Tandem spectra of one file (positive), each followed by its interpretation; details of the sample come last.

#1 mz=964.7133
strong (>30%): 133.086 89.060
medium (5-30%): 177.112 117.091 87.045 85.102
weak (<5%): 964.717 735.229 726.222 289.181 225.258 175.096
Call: Tentatively CCCCCCCCCCCCCCCCOCCOCCOCCOCCOCCOCCOCCOCCOCCOCCOCCOCCOCCOCCOCCOCCO or a related isomer (C48H98O17, [M+NH4]+). Class: Organooxygen compounds. RT 698 s.
Possible structures for C48H98O17 [M+NH4]+ (probability): CCCCCCCCCCCCCCCCOCCOCCOCCOCCOCCOCCOCCOCCOCCOCCOCCOCCOCCOCCOCCOCCO (62%) | something else (38%)

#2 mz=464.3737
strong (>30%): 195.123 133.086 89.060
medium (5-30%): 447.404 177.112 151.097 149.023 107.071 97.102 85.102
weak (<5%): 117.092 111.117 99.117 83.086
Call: Low-mass fragments fit 133.086 C6H13O3+, 89.060 C4H9O2+, 85.102 C6H13+. RT 757 s.

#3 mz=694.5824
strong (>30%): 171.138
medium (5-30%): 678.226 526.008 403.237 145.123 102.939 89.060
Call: Peaks explained: 171.138 C10H19O2+, 145.123 C8H17O2+. Ion formula probably C38H80NO9+. RT 740 s.

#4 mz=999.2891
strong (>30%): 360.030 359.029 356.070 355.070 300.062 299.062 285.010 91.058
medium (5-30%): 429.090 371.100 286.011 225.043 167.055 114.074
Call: Likely siloxane background ion. RT 739 s.

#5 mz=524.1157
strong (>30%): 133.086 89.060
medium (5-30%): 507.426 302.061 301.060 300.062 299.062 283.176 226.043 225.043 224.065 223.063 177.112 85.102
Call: Low-mass fragments fit 133.086 C6H13O3+, 89.060 C4H9O2+, 85.102 C6H13+. RT 710 s.

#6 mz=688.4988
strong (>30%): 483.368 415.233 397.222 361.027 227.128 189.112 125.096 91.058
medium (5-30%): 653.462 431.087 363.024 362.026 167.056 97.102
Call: Ion formula probably C37H70NO10+. RT 702 s.

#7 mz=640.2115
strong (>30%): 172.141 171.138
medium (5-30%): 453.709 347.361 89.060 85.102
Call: Low-mass fragments fit 171.138 C10H19O2+, 89.060 C4H9O2+, 85.102 C6H13+. RT 731 s.

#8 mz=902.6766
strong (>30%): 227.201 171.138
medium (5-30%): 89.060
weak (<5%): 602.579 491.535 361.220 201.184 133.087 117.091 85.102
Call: Low-mass fragments fit 171.138 C10H19O2+, 89.060 C4H9O2+. RT 718 s.

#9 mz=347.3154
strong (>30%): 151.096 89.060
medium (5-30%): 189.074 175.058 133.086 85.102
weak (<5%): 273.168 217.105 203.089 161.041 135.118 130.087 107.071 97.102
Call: Fragment formulas: 151.096 C6H15O4+, 107.071 C4H11O3+, 85.102 C6H13+. Likely 2-[2-(2-tetradecoxyethoxy)ethoxy]ethanol, CCCCCCCCCCCCCCOCCOCCOCCO or a close isomer (C20H42O4, [M+H]+). Class: Organooxygen compounds. RT 682 s.
Possible structures for C20H42O4 [M+H]+ (probability): 2-[2-(2-tetradecoxyethoxy)ethoxy]ethanol, CCCCCCCCCCCCCCOCCOCCOCCO (71%) | something else (29%)

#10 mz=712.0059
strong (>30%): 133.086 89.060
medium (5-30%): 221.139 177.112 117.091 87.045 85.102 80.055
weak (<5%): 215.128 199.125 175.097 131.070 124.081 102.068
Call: Low-mass fragments fit 133.086 C6H13O3+, 89.060 C4H9O2+, 85.102 C6H13+. RT 693 s.

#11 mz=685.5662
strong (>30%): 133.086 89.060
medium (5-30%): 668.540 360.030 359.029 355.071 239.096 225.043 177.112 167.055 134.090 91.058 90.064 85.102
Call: Ion formula probably C36H78NO10+. What was isolated is the M+1 isotope of that ion. RT 753 s.

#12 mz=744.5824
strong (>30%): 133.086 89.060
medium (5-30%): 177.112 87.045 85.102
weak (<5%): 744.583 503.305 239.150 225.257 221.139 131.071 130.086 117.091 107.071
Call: Peaks explained: 133.086 C6H13O3+, 89.060 C4H9O2+. Tentatively CCCCCCCCCCCCCCCCOCCOCCOCCOCCOCCOCCOCCOCCOCCOCCOCCO or a related isomer (C38H78O12, [M+NH4]+). Class: Organooxygen compounds. RT 702 s.
Possible structures for C38H78O12 [M+NH4]+ (probability): CCCCCCCCCCCCCCCCOCCOCCOCCOCCOCCOCCOCCOCCOCCOCCOCCO (62%) | something else (38%)

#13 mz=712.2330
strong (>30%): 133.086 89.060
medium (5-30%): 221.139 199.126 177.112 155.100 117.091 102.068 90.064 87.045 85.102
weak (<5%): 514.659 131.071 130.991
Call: Low-mass fragments fit 133.086 C6H13O3+, 89.060 C4H9O2+, 87.045 C4H7O2+. RT 693 s.

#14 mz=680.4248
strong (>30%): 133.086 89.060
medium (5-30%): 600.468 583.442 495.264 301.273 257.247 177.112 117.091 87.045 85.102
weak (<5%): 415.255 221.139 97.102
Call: Neutral losses: SO3 to 600.468. Main product ions: 583.442 C30H63O10+, 133.086 C6H13O3+, 89.060 C4H9O2+. Tentatively CCCCCCCCCCCCOCCOCCOCCOCCOCCOCCOCCOCCOCCOS(=O)(=O)O or a related isomer (C30H62O13S, [M+NH4]+). Class: Organic sulfuric acids and derivatives. RT 681 s.
Possible structures for C30H62O13S [M+NH4]+ (probability): CCCCCCCCCCCCOCCOCCOCCOCCOCCOCCOCCOCCOCCOS(=O)(=O)O (59%) | something else (41%)

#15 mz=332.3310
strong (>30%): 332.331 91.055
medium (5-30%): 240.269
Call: Fragments: 240.269 C16H34N+, 91.055 C7H7+. Likely Benzyl-dimethyl-tetradecylammonium, CCCCCCCCCCCCCC[N+](C)(C)Cc1ccccc1 or a close isomer (C23H42N, [M]+). Class: Benzene and substituted derivatives. RT 683 s.
Possible structures for C23H42N [M]+ (probability): Benzyl-dimethyl-tetradecylammonium, CCCCCCCCCCCCCC[N+](C)(C)Cc1ccccc1 (73%) | something else (27%)

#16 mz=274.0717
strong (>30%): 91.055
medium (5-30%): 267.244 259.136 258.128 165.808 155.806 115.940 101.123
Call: Ion formula probably C15H16NS2+. RT 684 s.

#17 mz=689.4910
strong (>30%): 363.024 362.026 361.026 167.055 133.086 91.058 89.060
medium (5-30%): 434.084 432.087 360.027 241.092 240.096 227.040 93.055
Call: Low-mass fragments fit 133.086 C6H13O3+, 93.055 C3H9O3+, 89.060 C4H9O2+. RT 692 s.

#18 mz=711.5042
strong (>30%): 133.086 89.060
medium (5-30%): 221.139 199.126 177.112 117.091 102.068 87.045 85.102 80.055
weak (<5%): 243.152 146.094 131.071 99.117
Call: Low-mass fragments fit 133.086 C6H13O3+, 89.060 C4H9O2+, 87.045 C4H7O2+. Candidate ion formulas, none certain: C40H71O10+, score 0.73. Top candidate: [M+H]+ of C40H70O10. RT 692 s.

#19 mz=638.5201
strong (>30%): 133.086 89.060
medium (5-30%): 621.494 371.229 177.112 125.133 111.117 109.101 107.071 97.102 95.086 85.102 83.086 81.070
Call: Peaks explained: 97.102 C7H13+, 83.086 C6H11+, 81.070 C6H9+. Tentatively CCCCCCCCC=CCCCCCCCCOCCOCCOCCOCCOCCOCCOCCOCCO or a related isomer (C34H68O9, [M+NH4]+). Class: Organooxygen compounds. RT 713 s.
Possible structures for C34H68O9 [M+NH4]+ (probability): CCCCCCCCC=CCCCCCCCCOCCOCCOCCOCCOCCOCCOCCOCCO (51%) | CCCCCCCCC=CCCCCCCCCC(O)COCCOCCOCCOCCOCCOCCOCCO (6%) | something else (43%)

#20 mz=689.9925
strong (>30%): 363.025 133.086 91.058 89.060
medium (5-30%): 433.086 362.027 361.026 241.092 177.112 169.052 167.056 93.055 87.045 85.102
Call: Low-mass fragments fit 133.086 C6H13O3+, 93.055 C3H9O3+, 89.060 C4H9O2+. RT 692 s.

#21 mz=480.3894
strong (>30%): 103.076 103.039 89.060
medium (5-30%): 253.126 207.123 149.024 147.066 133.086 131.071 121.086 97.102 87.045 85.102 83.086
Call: Fragments: 207.123 C9H19O5+, 103.076 C5H11O2+, 103.039 C4H7O3+, 85.102 C6H13+. Tentatively CCCCCCCCCCCCCCCOCCOCCOCCOCCOCC(=O)O or a related isomer (C25H50O7, [M+NH4]+). RT 685 s.
Possible structures for C25H50O7 [M+NH4]+ (probability): CCCCCCCCCCCCCCCOCCOCCOCCOCCOCC(=O)O (67%) | something else (33%)

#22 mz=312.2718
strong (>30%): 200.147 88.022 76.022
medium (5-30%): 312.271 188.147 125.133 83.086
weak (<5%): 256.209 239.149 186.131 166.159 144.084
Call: Main product ions: 200.147 C11H22NS+, 188.147 C10H22NS+, 125.133 C9H17+, 88.022 C3H6NS+, 83.086 C6H11+, 76.022 C2H6NS+. Ion formula probably C19H38NS+. RT 683 s.

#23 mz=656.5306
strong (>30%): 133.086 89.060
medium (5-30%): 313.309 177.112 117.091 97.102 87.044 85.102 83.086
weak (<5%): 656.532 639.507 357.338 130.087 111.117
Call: Main product ions: 117.091 C6H13O2+, 85.102 C6H13+. Tentatively CCCCCCCCCCCCCCCCOCCOCCOCCOCCOCCOCCOCCOCCOCCO or a related isomer (C34H70O10, [M+NH4]+). Class: Organooxygen compounds. RT 709 s.
Possible structures for C34H70O10 [M+NH4]+ (probability): CCCCCCCCCCCCCCCCOCCOCCOCCOCCOCCOCCOCCOCCOCCO (67%) | something else (33%)

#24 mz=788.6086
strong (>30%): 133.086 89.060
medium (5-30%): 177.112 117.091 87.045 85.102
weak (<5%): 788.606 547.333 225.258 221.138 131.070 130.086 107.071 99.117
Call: Fragment formulas: 177.112 C8H17O4+, 133.086 C6H13O3+, 89.060 C4H9O2+, 85.102 C6H13+. Tentatively CCCCCCCCCCCCCCCCOCCOCCOCCOCCOCCOCCOCCOCCOCCOCCOCCOCCO or a related isomer (C40H82O13, [M+NH4]+). Class: Organooxygen compounds. RT 700 s.
Possible structures for C40H82O13 [M+NH4]+ (probability): CCCCCCCCCCCCCCCCOCCOCCOCCOCCOCCOCCOCCOCCOCCOCCOCCOCCO (38%) | CCCCCCCCC(CCCCCC)COCCOCCOCCOCCOCCOCCOCCOCCOCCOCCOCCOCCO (5%) | CCCCCCCCCCCCC(CC)COCCOCCOCCOCCOCCOCCOCCOCCOCCOCCOCCOCCO (4%) | something else (53%)

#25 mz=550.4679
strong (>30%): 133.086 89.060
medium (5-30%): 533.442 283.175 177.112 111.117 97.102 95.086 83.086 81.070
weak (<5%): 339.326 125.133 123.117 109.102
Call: Neutral losses: NH3 to 533.442. Main product ions: 97.102 C7H13+, 83.086 C6H11+. Tentatively CCCCCCCCC=CCCCCCCCCOCCOCCOCCOCCOCCOCCO or a related isomer (C30H60O7, [M+NH4]+). Class: Organooxygen compounds. RT 715 s.
Possible structures for C30H60O7 [M+NH4]+ (probability): CCCCCCCCC=CCCCCCCCCOCCOCCOCCOCCOCCOCCO (57%) | something else (43%)

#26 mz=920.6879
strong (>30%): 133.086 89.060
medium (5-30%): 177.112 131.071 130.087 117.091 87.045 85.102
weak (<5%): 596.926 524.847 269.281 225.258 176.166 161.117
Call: Main product ions: 133.086 C6H13O3+, 89.060 C4H9O2+. Tentatively CCCCCCCCCCCCCCCCOCCOCCOCCOCCOCCOCCOCCOCCOCCOCCOCCOCCOCCOCCOCCO or a related isomer (C46H94O16, [M+NH4]+). Class: Organooxygen compounds. RT 699 s.
Possible structures for C46H94O16 [M+NH4]+ (probability): CCCCCCCCCCCCCCCCOCCOCCOCCOCCOCCOCCOCCOCCOCCOCCOCCOCCOCCOCCOCCO (37%) | something else (63%)

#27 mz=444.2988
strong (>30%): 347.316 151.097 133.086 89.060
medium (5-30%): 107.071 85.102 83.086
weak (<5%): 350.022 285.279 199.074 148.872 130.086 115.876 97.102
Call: Main product ions: 347.316 C20H43O4+, 151.097 C6H15O4+, 89.060 C4H9O2+. Likely 2-[2-(2-tetradecoxyethoxy)ethoxy]ethyl hydrogen sulfate, CCCCCCCCCCCCCCOCCOCCOCCOS(=O)(=O)O or a close isomer (C20H42O7S, [M+NH4]+). Class: Organic sulfuric acids and derivatives. RT 768 s.
Possible structures for C20H42O7S [M+NH4]+ (probability): 2-[2-(2-tetradecoxyethoxy)ethoxy]ethyl hydrogen sulfate, CCCCCCCCCCCCCCOCCOCCOCCOS(=O)(=O)O (72%) | something else (28%)

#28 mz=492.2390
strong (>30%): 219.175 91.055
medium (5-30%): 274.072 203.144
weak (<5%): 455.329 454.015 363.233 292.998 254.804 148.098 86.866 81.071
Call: Low-mass fragments fit 91.055 C7H7+. Candidate ion formulas, none certain: C29H34NO6+, score 0.25. RT 684 s.

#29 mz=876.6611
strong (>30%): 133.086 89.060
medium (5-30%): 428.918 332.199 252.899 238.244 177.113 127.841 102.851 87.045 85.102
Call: Fragments: 177.113 C8H17O4+, 133.086 C6H13O3+, 89.060 C4H9O2+, 87.045 C4H7O2+, 85.102 C6H13+. Tentatively CCCCCCCCCCCCCCCCOCCOCCOCCOCCOCCOCCOCCOCCOCCOCCOCCOCCOCCOCCO or a related isomer (C44H90O15, [M+NH4]+). Class: Organooxygen compounds. RT 701 s.
Possible structures for C44H90O15 [M+NH4]+ (probability): CCCCCCCCCCCCCCCCOCCOCCOCCOCCOCCOCCOCCOCCOCCOCCOCCOCCOCCOCCO (43%) | something else (57%)

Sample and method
Source given for the study: environmental samples
Acquired on: Q Exactive
Study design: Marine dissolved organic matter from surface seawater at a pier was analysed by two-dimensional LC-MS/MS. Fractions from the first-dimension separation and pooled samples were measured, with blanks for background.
Material: seawater dissolved organic matter
Setting: surface seawater, pier
Method: acidic mobile phase
Dataset: 2D-DOM I
